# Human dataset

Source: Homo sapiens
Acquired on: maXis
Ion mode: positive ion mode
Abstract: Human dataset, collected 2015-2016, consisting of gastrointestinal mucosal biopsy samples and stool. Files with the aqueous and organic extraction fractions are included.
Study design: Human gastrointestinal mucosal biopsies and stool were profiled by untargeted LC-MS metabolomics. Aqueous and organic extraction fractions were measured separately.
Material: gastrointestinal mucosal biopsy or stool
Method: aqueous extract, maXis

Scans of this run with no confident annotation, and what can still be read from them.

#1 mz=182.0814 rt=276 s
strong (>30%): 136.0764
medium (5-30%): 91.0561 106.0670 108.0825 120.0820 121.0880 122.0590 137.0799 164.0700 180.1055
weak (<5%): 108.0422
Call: C9H12NO3+; most likely C9H11NO3 as [M+H]+. No structure assigned. A better scan would help confirm this. (p = 0.91).
Peak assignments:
164.0700 C9H10NO2+ (H2O lost)
136.0764 C8H10NO+ (CH2O2 lost)
122.0590 C7H8NO+ (C2H4O2 lost)
121.0880 C8H11N+•

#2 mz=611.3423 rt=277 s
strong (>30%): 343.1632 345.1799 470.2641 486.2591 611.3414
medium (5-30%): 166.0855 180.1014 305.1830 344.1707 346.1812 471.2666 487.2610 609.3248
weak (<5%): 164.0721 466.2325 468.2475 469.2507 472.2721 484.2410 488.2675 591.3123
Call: C33H47N4O7+; most likely C33H46N4O7 as [M+H]+. No structure assigned. A better scan would help confirm this. (p = 0.78).
Peak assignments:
611.3414 C33H47N4O7+ precursor
486.2591 C26H36N3O6+ (C7H11NO lost)
484.2410 C26H34N3O6+ (C7H13NO lost)
470.2641 C26H36N3O5+ (C7H11NO2 lost)
469.2507 C30H33N2O3+ (C3H14N2O4 lost)
468.2475 C26H34N3O5+ (C7H13NO2 lost)
466.2325 C26H32N3O5+ (C7H15NO2 lost)
345.1799 C19H25N2O4+
344.1707 C16H26NO7+
343.1632 C19H23N2O4+
180.1014 C10H14NO2+
166.0855 C9H12NO2+

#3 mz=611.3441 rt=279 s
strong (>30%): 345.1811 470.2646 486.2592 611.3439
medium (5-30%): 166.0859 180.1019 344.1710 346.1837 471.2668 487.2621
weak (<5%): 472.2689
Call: C33H47N4O7+; most likely C33H46N4O7 as [M+H]+. No structure assigned. A better scan would help confirm this. (p = 0.72).
Peak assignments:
611.3439 C33H47N4O7+ precursor
486.2592 C26H36N3O6+ (C7H11NO lost)
470.2646 C26H36N3O5+ (C7H11NO2 lost)
345.1811 C19H25N2O4+
344.1710 C16H26NO7+
180.1019 C10H14NO2+
166.0859 C9H12NO2+

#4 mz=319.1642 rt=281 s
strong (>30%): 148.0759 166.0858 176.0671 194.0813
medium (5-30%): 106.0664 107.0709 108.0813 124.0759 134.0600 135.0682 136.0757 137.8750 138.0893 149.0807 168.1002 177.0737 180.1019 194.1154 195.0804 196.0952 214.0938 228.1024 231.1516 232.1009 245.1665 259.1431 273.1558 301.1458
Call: C17H23N2O4+; most likely C17H22N2O4 as [M+H]+. No structure assigned. (p = 0.84).
Peak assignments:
259.1431 C15H19N2O2+ (C2H4O2 lost)
228.1024 C14H14NO2+ (C3H9NO2 lost)
214.0938 C9H14N2O4+•
195.0804 C14H11O+ (C3H12N2O3 lost)
194.0813 C10H12NO3+ (C7H11NO lost)
180.1019 C10H14NO2+ (C7H9NO2 lost)
166.0858 C9H12NO2+ (C8H11NO2 lost)
148.0759 C9H10NO+ (C8H13NO3 lost)
136.0757 C8H10NO+ (C9H13NO3 lost)
135.0682 C8H9NO+•
134.0600 C8H8NO+ (C9H15NO3 lost)
124.0759 C7H10NO+ (C10H13NO3 lost)
108.0813 C7H10N+
107.0709 C4H11O3+

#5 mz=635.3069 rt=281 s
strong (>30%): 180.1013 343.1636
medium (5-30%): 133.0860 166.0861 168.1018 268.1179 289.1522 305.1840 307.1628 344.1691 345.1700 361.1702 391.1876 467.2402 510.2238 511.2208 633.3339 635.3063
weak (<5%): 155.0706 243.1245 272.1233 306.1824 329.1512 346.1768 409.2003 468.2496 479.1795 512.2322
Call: Tentative composition C34H43N4O8+. The call may need more than this one scan. (p = 0.61).
Peak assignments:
635.3063 C34H43N4O8+ precursor
479.1795 C26H27N2O7+ (C8H16N2O lost)
468.2496 C26H34N3O5+ (C8H9NO3 lost)
361.1702 C14H25N4O7+
346.1768 C18H24N3O4+
343.1636 C19H23N2O4+
305.1840 C17H25N2O3+
272.1233 C11H18N3O5+
268.1179 C13H18NO5+
243.1245 C13H15N4O+
180.1013 C10H14NO2+
168.1018 C9H14NO2+
166.0861 C9H12NO2+
155.0706 C8H11O3+

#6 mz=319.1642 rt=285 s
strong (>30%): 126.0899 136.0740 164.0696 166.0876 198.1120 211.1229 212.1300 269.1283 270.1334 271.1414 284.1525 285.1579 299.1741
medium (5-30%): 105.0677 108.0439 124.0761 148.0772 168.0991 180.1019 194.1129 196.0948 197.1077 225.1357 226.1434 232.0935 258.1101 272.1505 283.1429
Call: Tentative composition C17H23N2O4+. A better scan would help confirm this.

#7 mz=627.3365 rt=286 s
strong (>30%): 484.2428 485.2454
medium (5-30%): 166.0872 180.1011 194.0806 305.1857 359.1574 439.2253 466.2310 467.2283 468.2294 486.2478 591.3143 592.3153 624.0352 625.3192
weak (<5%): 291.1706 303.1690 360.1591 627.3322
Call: C33H47N4O8+; most likely C33H46N4O8 as [M+H]+. No structure assigned. (p = 0.84).
Peak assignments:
627.3322 C33H47N4O8+ precursor
591.3143 C33H43N4O6+ (2 H2O lost)
484.2428 C26H34N3O6+ (C7H13NO2 lost)
467.2283 C25H31N4O5+ (C8H16O3 lost)
305.1857 C17H25N2O3+
303.1690 C17H23N2O3+
291.1706 C16H23N2O3+
194.0806 C10H12NO3+
180.1011 C10H14NO2+

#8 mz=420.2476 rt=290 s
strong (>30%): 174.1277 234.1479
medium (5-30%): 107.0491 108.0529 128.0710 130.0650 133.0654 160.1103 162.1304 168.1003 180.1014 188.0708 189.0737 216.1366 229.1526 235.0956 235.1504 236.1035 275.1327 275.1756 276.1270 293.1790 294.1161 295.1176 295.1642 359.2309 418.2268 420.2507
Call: Tentative composition C22H34N3O5+. A better scan would help confirm this. (p = 0.75).
Peak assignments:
420.2507 C22H34N3O5+ precursor
359.2309 C21H31N2O3+ (CH3NO2 lost)
295.1642 C15H23N2O4+ (C7H11NO lost)
295.1176 C13H17N3O5+•
275.1756 C16H23N2O2+ (C6H11NO3 lost)
236.1035 C11H14N3O3+ (C11H20O2 lost)
235.0956 C13H15O4+ (C9H19N3O lost)
234.1479 C14H20NO2+ (C8H14N2O3 lost)
188.0708 C11H10NO2+
180.1014 C10H14NO2+
174.1277 C12H16N+
133.0654 C9H9O+
130.0650 C9H8N+
128.0710 C6H10NO2+
107.0491 C7H7O+

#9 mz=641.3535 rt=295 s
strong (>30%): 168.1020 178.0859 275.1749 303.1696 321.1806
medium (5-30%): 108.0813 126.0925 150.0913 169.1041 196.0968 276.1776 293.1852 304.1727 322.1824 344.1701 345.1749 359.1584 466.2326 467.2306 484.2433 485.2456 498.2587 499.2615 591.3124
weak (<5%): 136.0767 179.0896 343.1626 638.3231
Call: Tentative composition C34H49N4O8+. Another ion of the same compound would help confirm this. (p = 0.70).
Peak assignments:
498.2587 C27H36N3O6+ (C7H13NO2 lost)
484.2433 C26H34N3O6+ (C8H15NO2 lost)
467.2306 C25H31N4O5+ (C9H18O3 lost)
466.2326 C26H32N3O5+ (C8H17NO3 lost)
359.1584 C19H23N2O5+
345.1749 C14H25N4O6+
344.1701 C16H26NO7+
321.1806 C17H25N2O4+
303.1696 C17H23N2O3+
293.1852 C16H25N2O3+
275.1749 C16H23N2O2+
196.0968 C10H14NO3+
178.0859 C10H12NO2+
168.1020 C9H14NO2+
150.0913 C9H12NO+
108.0813 C7H10N+

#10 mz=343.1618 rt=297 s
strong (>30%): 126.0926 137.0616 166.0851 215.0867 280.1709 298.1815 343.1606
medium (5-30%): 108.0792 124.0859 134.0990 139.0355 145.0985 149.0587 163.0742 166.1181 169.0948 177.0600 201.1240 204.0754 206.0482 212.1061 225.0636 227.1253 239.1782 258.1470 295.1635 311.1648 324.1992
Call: Composition C17H24N2NaO4+; not identified further. Another ion of the same compound would help confirm this.

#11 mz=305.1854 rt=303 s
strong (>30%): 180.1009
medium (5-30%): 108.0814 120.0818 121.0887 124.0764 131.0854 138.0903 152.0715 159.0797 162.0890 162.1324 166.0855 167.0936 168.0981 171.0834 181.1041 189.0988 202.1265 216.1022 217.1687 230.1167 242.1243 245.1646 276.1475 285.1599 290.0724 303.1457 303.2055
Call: Tentative composition C17H25N2O3+. (p = 0.57).
Peak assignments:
245.1646 C15H21N2O+ (C2H4O2 lost)
230.1167 C14H16NO2+ (C3H9NO lost)
217.1687 C14H21N2+ (C3H4O3 lost)
216.1022 C13H14NO2+ (C4H11NO lost)
180.1009 C10H14NO2+ (C7H11NO lost)
166.0855 C9H12NO2+ (C8H13NO lost)
159.0797 C11H11O+ (C6H14N2O2 lost)
138.0903 C8H12NO+ (C9H13NO2 lost)
131.0854 C10H11+ (C7H14N2O3 lost)
124.0764 C7H10NO+ (C10H15NO2 lost)
108.0814 C7H10N+ (C10H15NO3 lost)

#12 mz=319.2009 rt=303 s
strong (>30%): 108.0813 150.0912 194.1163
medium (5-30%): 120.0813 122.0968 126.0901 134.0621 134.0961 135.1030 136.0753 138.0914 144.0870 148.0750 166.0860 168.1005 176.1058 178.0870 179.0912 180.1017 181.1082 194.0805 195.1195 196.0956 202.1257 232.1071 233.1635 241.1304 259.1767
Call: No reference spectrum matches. Tentative formulas, best first: C18H27N2O3+ 0.60. If right, neutral C18H26N2O3, [M+H]+. Under C18H27N2O3+: assigned ions: 233.1635 C14H21N2O+, 196.0956 C10H14NO3+, 194.1163 C11H16NO2+, 194.0805 C10H12NO3+, 180.1017 C10H14NO2+, 178.0870 C10H12NO2+, 176.1058 C11H14NO+, 166.0860 C9H12NO2+, 150.0912 C9H12NO+, 148.0750 C9H10NO+, 138.0914 C8H12NO+, 136.0753 C8H10NO+, 134.0961 C9H12N+, 122.0968 C8H12N+, 120.0813 C8H10N+, 108.0813 C7H10N+.

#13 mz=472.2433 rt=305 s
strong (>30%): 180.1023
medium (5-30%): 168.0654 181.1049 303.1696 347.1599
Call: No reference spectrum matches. Tentative formulas, best first: C25H34N3O6+ 0.17.

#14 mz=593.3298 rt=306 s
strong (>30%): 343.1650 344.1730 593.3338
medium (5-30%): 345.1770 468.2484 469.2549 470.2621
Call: C33H45N4O6+; most likely C33H44N4O6 as [M+H]+. No structure assigned. (p = 0.88).
Ranked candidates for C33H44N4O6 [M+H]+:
CCC1=C(C)C(=O)NC1CC1=NC(=Cc2[nH]c(CC3NC(=O)C(CC)C3C)c(C)c2CCC(=O)O)C(CCC(=O)O)=C1C (in silico) (0.12)
CCC=C(C)C(Cc1[nH]c(C=C2N=C(CC3NC(=O)C(C)=C3CC)C(C)=C2CCC(=O)O)c(CCC(=O)O)c1C)NC=O (0.04)
something else (0.84)
Peak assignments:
593.3338 C33H45N4O6+ precursor
470.2621 C26H36N3O5+ (C7H9NO lost)
469.2549 C28H37O6+ (C5H8N4 lost)
468.2484 C26H34N3O5+ (C7H11NO lost)
344.1730 C19H24N2O4+•
343.1650 C19H23N2O4+

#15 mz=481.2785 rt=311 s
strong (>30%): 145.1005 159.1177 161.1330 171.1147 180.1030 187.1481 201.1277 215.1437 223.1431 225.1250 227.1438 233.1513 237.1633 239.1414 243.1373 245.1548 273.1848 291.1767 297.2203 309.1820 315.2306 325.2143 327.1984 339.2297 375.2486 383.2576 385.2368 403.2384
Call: Tentative composition C26H41O8+. A better scan would help confirm this. (p = 0.75).
Peak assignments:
385.2368 C24H33O4+ (C2H8O4 lost)
383.2576 C25H35O3+ (CH6O5 lost)
339.2297 C23H31O2+ (C3H10O6 lost)
315.2306 C21H31O2+ (C5H10O6 lost)
297.2203 C21H29O+ (C5H12O7 lost)
273.1848 C18H25O2+
245.1548 C16H21O2+
243.1373 C16H19O2+
239.1414 C17H19O+
237.1633 C18H21+
227.1438 C16H19O+
215.1437 C15H19O+
201.1277 C14H17O+
187.1481 C14H19+
161.1330 C12H17+
159.1177 C12H15+
145.1005 C11H13+

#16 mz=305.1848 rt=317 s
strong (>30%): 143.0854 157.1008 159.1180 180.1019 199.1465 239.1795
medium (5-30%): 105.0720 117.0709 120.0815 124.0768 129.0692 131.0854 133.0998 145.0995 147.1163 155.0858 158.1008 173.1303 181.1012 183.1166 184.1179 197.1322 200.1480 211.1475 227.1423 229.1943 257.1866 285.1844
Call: Tentative composition C17H25N2O3+. A better scan would help confirm this.

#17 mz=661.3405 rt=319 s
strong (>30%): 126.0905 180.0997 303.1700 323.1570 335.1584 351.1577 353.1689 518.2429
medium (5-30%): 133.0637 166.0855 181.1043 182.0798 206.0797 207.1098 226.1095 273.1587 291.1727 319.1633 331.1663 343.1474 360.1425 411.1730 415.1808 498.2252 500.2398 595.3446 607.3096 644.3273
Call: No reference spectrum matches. Formula: undetermined. Neutral losses: 3 H2O to 607.3096.

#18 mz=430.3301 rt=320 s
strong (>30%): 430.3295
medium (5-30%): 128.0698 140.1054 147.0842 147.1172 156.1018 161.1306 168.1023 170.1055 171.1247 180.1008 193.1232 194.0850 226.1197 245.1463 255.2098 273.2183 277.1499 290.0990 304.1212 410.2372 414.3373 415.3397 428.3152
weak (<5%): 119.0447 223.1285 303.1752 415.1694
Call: Tentative composition C27H44NO3+.

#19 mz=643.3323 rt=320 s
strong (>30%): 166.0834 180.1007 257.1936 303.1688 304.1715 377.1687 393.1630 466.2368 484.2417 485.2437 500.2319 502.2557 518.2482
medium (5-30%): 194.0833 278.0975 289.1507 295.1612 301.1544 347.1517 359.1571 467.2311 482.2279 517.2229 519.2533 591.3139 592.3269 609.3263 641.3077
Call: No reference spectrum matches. Formula: undetermined.
